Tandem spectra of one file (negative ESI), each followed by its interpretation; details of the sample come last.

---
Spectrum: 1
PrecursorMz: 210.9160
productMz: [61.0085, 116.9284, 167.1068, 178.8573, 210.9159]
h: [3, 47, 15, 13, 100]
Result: Likely inorganic or metal-containing ion. This scan alone may not settle the call. The spectrum may be mixed. tR 392 s. Energy setting: 21.5.

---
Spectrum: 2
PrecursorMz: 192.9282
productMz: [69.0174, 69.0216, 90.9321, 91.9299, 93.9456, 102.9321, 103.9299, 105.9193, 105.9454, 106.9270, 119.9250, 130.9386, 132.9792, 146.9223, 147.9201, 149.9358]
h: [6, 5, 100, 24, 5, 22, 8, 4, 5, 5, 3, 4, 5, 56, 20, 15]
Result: Likely inorganic or metal-containing ion. tR 393 s. Energy setting: 21.5.

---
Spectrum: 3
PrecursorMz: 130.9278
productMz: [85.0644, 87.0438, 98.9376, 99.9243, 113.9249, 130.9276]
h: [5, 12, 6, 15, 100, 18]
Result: Likely inorganic or metal-containing ion. tR 393 s. Energy setting: 21.5.

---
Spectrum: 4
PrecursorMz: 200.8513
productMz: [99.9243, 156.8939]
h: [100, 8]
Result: Likely inorganic or metal-containing ion. This scan alone may not settle the call. The spectrum may be mixed. tR 393 s. Energy setting: 21.5.

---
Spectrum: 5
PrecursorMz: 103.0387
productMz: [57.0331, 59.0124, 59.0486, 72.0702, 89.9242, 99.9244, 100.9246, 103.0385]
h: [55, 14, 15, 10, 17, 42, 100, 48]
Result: Neutral losses: CH2O2 to 57.0331. No formula scored well. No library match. The spectrum may be mixed. tR 394 s. Energy setting: 21.5.

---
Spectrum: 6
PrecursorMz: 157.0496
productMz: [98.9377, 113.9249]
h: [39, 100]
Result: Likely inorganic or metal-containing ion. The spectrum may be mixed. tR 394 s. Energy setting: 21.5.

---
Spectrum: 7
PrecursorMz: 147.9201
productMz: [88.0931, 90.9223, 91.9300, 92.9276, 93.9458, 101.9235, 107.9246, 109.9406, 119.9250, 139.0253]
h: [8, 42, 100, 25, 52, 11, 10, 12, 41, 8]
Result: Likely inorganic or metal-containing ion. tR 395 s. Energy setting: 21.5.

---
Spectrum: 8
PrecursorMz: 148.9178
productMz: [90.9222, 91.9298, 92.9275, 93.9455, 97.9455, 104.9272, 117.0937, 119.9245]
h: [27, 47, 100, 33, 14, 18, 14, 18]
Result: Likely inorganic or metal-containing ion. tR 395 s. Energy setting: 21.5.

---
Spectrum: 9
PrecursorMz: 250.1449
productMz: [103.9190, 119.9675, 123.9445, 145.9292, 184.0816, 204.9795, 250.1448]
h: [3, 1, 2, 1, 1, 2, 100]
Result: Likely inorganic or metal-containing ion. This scan alone may not settle the call. tR 395 s. Energy setting: 21.5.

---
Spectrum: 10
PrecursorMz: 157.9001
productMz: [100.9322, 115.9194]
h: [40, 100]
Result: Likely inorganic or metal-containing ion. tR 396 s. Energy setting: 21.5.

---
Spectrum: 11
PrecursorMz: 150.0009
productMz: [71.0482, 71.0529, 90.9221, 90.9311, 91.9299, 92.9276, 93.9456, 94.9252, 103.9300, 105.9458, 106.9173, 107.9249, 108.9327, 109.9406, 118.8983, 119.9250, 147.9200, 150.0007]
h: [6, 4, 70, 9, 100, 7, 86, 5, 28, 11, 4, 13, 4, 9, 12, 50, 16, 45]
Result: Likely inorganic or metal-containing ion. The spectrum may be mixed. tR 396 s. Energy setting: 21.5.

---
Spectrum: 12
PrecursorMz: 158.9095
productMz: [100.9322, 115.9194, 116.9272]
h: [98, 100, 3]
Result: Likely inorganic or metal-containing ion. The spectrum may be mixed. tR 397 s. Energy setting: 21.5.

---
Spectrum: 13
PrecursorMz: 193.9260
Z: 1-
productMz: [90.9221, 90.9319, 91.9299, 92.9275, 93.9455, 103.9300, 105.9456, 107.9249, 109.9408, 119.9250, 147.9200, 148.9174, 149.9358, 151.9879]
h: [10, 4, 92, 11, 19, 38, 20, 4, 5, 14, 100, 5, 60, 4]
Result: Likely inorganic or metal-containing ion. tR 398 s. Energy setting: 21.5.

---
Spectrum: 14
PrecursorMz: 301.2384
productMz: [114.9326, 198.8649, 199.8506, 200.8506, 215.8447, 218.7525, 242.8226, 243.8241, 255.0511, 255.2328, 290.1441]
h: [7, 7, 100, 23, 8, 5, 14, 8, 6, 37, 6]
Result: The ion is C17H33O4-. Much of the strong signal is not assigned to this ion. The spectrum may be mixed. tR 399 s. Energy setting: 21.5.

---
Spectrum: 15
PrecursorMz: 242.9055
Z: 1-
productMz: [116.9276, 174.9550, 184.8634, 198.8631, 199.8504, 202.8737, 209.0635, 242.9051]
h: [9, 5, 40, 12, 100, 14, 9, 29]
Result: Likely inorganic or metal-containing ion. tR 399 s. Energy setting: 21.5.

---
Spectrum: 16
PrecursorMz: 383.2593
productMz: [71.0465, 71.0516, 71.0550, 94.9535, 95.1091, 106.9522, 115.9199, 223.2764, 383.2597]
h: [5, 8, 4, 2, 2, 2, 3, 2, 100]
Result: Ion formula probably C25H35O3-. This scan alone may not settle the call. tR 399 s. Energy setting: 21.5.

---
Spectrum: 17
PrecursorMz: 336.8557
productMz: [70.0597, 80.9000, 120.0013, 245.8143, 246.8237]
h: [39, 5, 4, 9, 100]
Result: Likely inorganic or metal-containing ion. tR 400 s. Energy setting: 21.5.

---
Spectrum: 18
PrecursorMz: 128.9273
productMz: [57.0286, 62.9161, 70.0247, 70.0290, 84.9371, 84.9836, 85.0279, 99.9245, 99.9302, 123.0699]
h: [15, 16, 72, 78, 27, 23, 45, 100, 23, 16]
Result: Likely inorganic or metal-containing ion. This scan alone may not settle the call. The spectrum may be mixed. tR 402 s. Energy setting: 21.5.

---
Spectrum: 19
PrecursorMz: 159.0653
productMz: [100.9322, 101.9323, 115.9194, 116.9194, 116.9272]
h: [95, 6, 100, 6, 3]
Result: Likely inorganic or metal-containing ion. The spectrum may be mixed. tR 402 s. Energy setting: 21.5.

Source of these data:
Sample origin: Solanum lycopersicum
Instrument: Thermo Q Exactive Plus Orbitrap
Strain: Moneymaker
Material: roots
Method: C30 reversed phase, negative mode
Treatment: control (no waterlogging)
Extract: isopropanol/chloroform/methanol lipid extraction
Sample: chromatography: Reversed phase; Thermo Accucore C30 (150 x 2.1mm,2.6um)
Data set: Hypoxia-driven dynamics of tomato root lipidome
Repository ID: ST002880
